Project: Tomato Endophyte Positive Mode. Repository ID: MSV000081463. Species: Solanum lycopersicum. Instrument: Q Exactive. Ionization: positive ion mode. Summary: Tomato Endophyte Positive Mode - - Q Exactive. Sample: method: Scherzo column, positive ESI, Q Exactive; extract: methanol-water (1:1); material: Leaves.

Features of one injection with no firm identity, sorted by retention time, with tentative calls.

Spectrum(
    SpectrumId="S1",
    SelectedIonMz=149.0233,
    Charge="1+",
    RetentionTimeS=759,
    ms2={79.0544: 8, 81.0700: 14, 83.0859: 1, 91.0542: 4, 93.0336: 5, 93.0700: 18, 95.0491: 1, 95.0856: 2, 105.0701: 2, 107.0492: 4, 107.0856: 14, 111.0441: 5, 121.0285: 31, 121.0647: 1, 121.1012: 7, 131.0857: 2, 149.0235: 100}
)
Composition C8H5O3+; not identified further.

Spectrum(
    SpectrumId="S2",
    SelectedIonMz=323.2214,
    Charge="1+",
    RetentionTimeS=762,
    ms2={79.0544: (36, "C6H7+"), 81.0701: (69, "C6H9+"), 83.0493: (20, "C5H7O+"), 91.0543: (42, "C7H7+"), 93.0699: (50, "C7H9+"), 95.0492: (17, "C6H7O+"), 95.0856: (33, "C7H11+"), 105.0699: (44, "C8H9+"), 107.0491: (13, "C7H7O+"), 107.0856: (47, "C8H11+"), 109.0649: (14, "C7H9O+"), 109.1012: (48, "C8H13+"), 111.0803: (16, "C7H11O+"), 119.0856: (19, "C9H11+"), 121.0648: (17, "C8H9O+"), 121.1012: (18, "C9H13+"), 123.1168: (18, "C9H15+"), 131.0856: (21, "C10H11+ loss of C9H20O4"), 133.0650: (17, "C9H9O+ loss of C10H22O3"), 133.1013: (100, "C10H13+ loss of C9H18O4"), 135.0808: (11, "C9H11O+ loss of C10H20O3"), 145.1012: (18, "C11H13+ loss of C8H18O4"), 147.0805: (14, "C10H11O+ loss of C9H20O3"), 147.1171: (12, "C11H15+ loss of C8H16O4"), 149.0962: (19, "C10H13O+ loss of C9H18O3"), 151.1119: (81, "C10H15O+ loss of C9H16O3"), 161.0962: (13, "C11H13O+ loss of C8H18O3"), 177.0912: (12, "C11H13O2+ loss of C8H18O2"), 179.1067: (12, "C11H15O2+ loss of C8H16O2"), 183.1381: (24, "C11H19O2+ loss of C8H12O2"), 245.1904: (19, "C17H25O+ loss of C2H6O3"), 263.2007: (16, "C17H27O2+ loss of C2H4O2"), 273.1849: (41, "C18H25O2+ loss of CH6O2"), 291.1951: (72, "C18H27O3+ loss of CH4O"), 305.2105: (17, "C19H29O3+ loss of H2O"), 323.2214: (37, "C19H31O4+ precursor")}
)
A weak lead: FA 18:4;O2 methyl ester, C19H30O4, [M+H]+. (p = 0.51)

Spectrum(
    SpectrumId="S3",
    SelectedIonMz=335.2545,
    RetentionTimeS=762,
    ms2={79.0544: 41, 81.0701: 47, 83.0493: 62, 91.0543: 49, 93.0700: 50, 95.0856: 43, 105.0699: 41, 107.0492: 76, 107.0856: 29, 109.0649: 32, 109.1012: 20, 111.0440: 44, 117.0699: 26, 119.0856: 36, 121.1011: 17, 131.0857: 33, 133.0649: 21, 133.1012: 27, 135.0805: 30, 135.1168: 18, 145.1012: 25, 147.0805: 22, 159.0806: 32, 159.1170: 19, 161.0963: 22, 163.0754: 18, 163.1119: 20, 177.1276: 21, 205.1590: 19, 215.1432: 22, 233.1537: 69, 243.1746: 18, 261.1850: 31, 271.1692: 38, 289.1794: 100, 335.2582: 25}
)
By mass alone: 135.1168 C10H15+, 135.0805 C9H11O+, 133.1012 C10H13+, 131.0857 C10H11+, 121.1011 C9H13+, 119.0856 C9H11+, 117.0699 C9H9+, 111.0440 C6H7O2+, 109.1012 C8H13+, 109.0649 C7H9O+, 107.0856 C8H11+, 107.0492 C7H7O+, 105.0699 C8H9+, 95.0856 C7H11+, 93.0700 C7H9+, 91.0543 C7H7+, 83.0493 C5H7O+, 81.0701 C6H9+, 79.0544 C6H7+. Formula: undetermined. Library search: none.

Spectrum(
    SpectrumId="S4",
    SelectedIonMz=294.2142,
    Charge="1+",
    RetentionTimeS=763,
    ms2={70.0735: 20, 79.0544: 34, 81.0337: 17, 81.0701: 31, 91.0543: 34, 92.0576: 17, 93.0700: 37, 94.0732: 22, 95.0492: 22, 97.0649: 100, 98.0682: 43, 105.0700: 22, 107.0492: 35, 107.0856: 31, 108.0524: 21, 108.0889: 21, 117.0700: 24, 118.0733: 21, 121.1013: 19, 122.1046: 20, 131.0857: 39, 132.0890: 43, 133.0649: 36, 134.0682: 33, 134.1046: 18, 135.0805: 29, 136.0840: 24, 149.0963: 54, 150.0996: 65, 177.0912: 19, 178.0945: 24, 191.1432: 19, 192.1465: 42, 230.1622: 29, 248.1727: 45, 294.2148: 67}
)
Composition C18H29O3+; not identified further. The selected precursor is its M+1 isotope peak. (p = 0.95)

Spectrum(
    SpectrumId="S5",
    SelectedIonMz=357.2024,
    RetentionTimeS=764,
    ms2={79.0543: (6, "C6H7+"), 81.0700: (9, "C6H9+"), 83.0856: (4, "C6H11+"), 91.0541: (9, "C7H7+"), 93.0700: (9, "C7H9+"), 95.0489: (2, "C6H7O+"), 95.0855: (7, "C7H11+"), 105.0700: (13, "C8H9+"), 107.0856: (7, "C8H11+"), 109.0649: (3, "C7H9O+"), 109.1010: (4, "C8H13+"), 117.0697: (3, "C9H9+"), 119.0855: (13, "C9H11+"), 121.1012: (6, "C9H13+"), 123.0804: (2, "C8H11O+"), 131.0857: (7, "C10H11+"), 133.1012: (12, "C10H13+"), 135.0802: (3, "C9H11O+"), 135.1165: (3, "C10H15+"), 137.0965: (2, "C9H13O+"), 143.0853: (2, "C11H11+"), 145.1014: (11, "C11H13+"), 147.1168: (7, "C11H15+"), 149.0961: (3, "C10H13O+"), 159.1168: (7, "C12H15+ loss of C8H15NaO4"), 161.1317: (2, "C12H17+ loss of C8H13NaO4"), 169.1013: (3, "C13H13+ loss of C7H17NaO4"), 173.1324: (5, "C13H17+ loss of C7H13NaO4"), 177.1273: (3, "C12H17O+ loss of C8H13NaO3"), 239.1792: (3, "C18H23+ loss of C2H7NaO4"), 257.1907: (5, "C18H25O+ loss of C2H5NaO3"), 275.2006: (18, "C18H27O2+ loss of C2H3NaO2"), 303.2320: 4, 315.1920: (5, "C18H28NaO3+ loss of C2H2O"), 316.1976: 9, 357.2039: (100, "C20H30NaO4+ precursor")}
)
Tentative composition C20H30NaO4+. (p = 0.67)

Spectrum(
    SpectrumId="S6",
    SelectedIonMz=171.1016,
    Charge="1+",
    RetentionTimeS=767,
    ms2={72.0447: 8, 73.0651: (18, "C4H9O+ loss of C5H6O2"), 79.0544: (55, "C6H7+ loss of C3H8O3"), 81.0337: (15, "C5H5O+ loss of C4H10O2"), 83.0857: (6, "C6H11+ loss of C3H4O3"), 89.0711: 8, 95.0491: 3, 97.0649: (100, "C6H9O+ loss of C3H6O2"), 97.1012: (8, "C7H13+ loss of C2H2O3"), 111.0804: 3, 115.0754: (26, "C6H11O2+ loss of C3H4O"), 125.0598: (7, "C7H9O2+ loss of C2H6O"), 125.0961: (21, "C8H13O+ loss of CH2O2"), 125.1072: 4, 129.0703: 3, 143.0704: (71, "C7H11O3+ loss of C2H4"), 143.1067: (4, "C8H15O2+ loss of CO"), 156.0936: 6}
)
Likely formula C9H14O3 ([M+H]+, ion C9H15O3+). (p = 0.85)

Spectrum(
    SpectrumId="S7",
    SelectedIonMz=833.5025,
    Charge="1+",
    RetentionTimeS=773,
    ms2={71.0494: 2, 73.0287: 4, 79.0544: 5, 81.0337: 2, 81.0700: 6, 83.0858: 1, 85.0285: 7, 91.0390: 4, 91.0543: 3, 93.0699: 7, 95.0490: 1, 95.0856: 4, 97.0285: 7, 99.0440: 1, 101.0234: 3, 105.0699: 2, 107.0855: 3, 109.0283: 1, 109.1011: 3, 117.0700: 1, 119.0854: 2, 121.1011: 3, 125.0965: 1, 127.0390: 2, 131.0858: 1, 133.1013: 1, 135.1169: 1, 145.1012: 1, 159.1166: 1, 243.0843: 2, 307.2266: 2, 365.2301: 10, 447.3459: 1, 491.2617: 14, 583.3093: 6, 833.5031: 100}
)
By mass alone: 159.1166 C12H15+, 145.1012 C11H13+, 135.1169 C10H15+, 133.1013 C10H13+, 131.0858 C10H11+, 127.0390 C6H7O3+, 125.0965 C8H13O+, 121.1011 C9H13+, 119.0854 C9H11+, 117.0700 C9H9+, 109.1011 C8H13+, 109.0283 C6H5O2+, 107.0855 C8H11+, 105.0699 C8H9+, 101.0234 C4H5O3+, 99.0440 C5H7O2+, 97.0285 C5H5O2+, 95.0856 C7H11+, 95.0490 C6H7O+, 93.0699 C7H9+, 91.0543 C7H7+, 91.0390 C3H7O3+, 85.0285 C4H5O2+, 83.0858 C6H11+, 81.0700 C6H9+, 81.0337 C5H5O+, 79.0544 C6H7+, 73.0287 C3H5O2+, 71.0494 C4H7O+. Formula: undetermined. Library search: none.

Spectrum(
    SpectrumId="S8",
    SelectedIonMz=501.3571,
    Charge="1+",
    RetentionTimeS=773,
    ms2={79.0545: (78, "C6H7+"), 81.0701: (74, "C6H9+"), 83.0492: (5, "C5H7O+"), 83.0857: (15, "C6H11+"), 85.0649: (5, "C5H9O+"), 91.0543: (35, "C7H7+"), 93.0700: (100, "C7H9+"), 95.0493: (13, "C6H7O+"), 95.0856: (30, "C7H11+"), 97.0648: (8, "C6H9O+"), 97.1012: (4, "C7H13+"), 99.0804: (5, "C6H11O+"), 105.0700: (23, "C8H9+"), 107.0856: (34, "C8H11+"), 109.1013: (11, "C8H13+"), 111.0806: (7, "C7H11O+"), 117.0699: (13, "C9H9+"), 119.0856: (15, "C9H11+"), 121.1013: (56, "C9H13+"), 123.1171: (5, "C9H15+"), 131.0856: (18, "C10H11+"), 133.1013: (18, "C10H13+"), 135.1169: (13, "C10H15+"), 145.1014: (10, "C11H13+"), 147.1168: (6, "C11H15+"), 149.1326: (27, "C11H17+"), 159.1171: (17, "C12H15+"), 171.1168: 4, 173.1324: (7, "C13H17+"), 177.1278: (6, "C12H17O+"), 195.1383: (8, "C12H19O2+"), 215.1796: (5, "C16H23+"), 409.3115: (6, "C28H41O2+ loss of C3H8O3"), 447.3472: (11, "C28H47O4+ loss of C3H2O"), 448.3527: 4, 501.3575: (82, "C31H49O5+ precursor")}
)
Tentative composition C31H49O5+.
